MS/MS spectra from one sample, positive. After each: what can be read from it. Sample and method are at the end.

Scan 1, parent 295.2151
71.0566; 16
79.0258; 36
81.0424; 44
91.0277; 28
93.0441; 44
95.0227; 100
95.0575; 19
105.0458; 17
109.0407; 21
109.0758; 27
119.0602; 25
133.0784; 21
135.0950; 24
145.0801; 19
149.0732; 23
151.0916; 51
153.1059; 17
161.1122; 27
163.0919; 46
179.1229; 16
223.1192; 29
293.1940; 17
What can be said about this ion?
Low-mass fragments fit 119.0602 C7H7N2+, 109.0758 C6H9N2+, 93.0441 C5H5N2+. No confident formula. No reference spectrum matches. Elutes at 368 s.

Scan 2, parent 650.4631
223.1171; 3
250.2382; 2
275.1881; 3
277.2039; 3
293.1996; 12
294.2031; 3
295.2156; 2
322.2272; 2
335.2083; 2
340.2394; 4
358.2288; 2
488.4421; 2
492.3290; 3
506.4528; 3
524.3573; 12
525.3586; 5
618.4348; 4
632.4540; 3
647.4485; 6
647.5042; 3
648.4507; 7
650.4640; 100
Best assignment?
Neutral losses: CH4O to 618.4348. No confident formula. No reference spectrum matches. Elutes at 371 s.

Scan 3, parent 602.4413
293.1994; 9
458.3228; 6 [C26H45NNaO4+]
466.3285; 4
472.3394; 5 [C27H47NNaO4+]
474.3177; 3 [C26H45NNaO5+]
476.3322; 7 [C26H47NNaO5+]
484.3383; 10 [C28H47NNaO4+]
485.3429; 4
490.3488; 9 [C27H49NNaO5+]
502.3499; 4 [C28H49NNaO5+]
518.3442; 5 [C28H49NNaO6+ (loss of C6H12)]
556.4351; 6 [C33H59NNaO4+ (loss of CH2O2)]
572.4303; 10 [C33H59NNaO5+ (loss of CH2O)]
573.4332; 4
574.4455; 40 [C33H61NNaO5+ (loss of CO)]
575.4489; 15
576.4524; 3
582.4152; 5
584.4295; 11 [C34H59NNaO5+ (loss of H2O)]
585.4309; 5
600.4243; 13
602.4411; 100 [C34H61NNaO6+ precursor]
Identity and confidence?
Ion C34H61NNaO6+, likely [M+Na]+ of C34H61NO6; structure open. Elutes at 374 s.

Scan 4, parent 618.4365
249.1352; 3
293.1996; 5
326.2025; 3
337.2645; 3
344.2129; 3
410.2993; 10
411.3035; 3
428.3108; 57
429.3139; 16
430.3209; 3
446.3199; 5
477.9841; 3
502.3499; 4 [C28H49NNaO5+]
540.0032; 8
558.0153; 3
582.4147; 11
583.4173; 6
600.4254; 39 [C34H59NNaO6+ (loss of H2O)]
601.4281; 16
602.4291; 4
616.4238; 3
618.4362; 100 [C34H61NNaO7+ precursor]
Annotation?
Ion formula probably C34H61NNaO7+. Elutes at 381 s.

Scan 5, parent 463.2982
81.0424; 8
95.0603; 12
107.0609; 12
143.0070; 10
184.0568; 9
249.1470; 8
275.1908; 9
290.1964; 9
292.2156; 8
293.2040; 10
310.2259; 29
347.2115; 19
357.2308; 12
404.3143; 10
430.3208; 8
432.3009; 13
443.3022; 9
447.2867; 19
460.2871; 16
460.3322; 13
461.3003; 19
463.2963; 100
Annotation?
Low-mass fragments fit 107.0609 C6H7N2+, 95.0603 C5H7N2+. No confident formula. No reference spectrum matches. Elutes at 383 s.

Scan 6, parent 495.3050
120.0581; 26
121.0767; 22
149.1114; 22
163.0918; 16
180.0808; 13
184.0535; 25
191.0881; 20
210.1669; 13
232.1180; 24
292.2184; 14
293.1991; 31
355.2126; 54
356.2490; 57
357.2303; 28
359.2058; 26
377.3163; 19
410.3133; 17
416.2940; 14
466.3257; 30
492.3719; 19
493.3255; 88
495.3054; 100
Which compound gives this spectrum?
No confident formula. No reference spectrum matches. Elutes at 387 s.

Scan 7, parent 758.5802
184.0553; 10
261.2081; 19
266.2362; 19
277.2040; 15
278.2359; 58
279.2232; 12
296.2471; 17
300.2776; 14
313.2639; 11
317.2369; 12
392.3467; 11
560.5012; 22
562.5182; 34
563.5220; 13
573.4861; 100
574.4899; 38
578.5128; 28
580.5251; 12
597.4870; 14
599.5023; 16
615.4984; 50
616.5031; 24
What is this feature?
Neutral losses: C6H12O6 to 578.5128. No confident formula. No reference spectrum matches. Elutes at 407 s.

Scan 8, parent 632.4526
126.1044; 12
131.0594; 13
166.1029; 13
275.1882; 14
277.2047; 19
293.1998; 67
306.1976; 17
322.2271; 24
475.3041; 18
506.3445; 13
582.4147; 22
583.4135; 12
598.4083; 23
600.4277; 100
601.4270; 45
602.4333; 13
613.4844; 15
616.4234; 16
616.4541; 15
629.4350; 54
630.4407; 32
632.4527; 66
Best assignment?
No confident formula. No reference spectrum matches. Elutes at 411 s.

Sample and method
Species: Ramariopsis kunzei
Acquired on: impact HD
Material: mushroom fruiting body tissue
Setting: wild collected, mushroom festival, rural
Extract: methanol
Data set: Mount Pisgah Mushrooms 2019 Samples
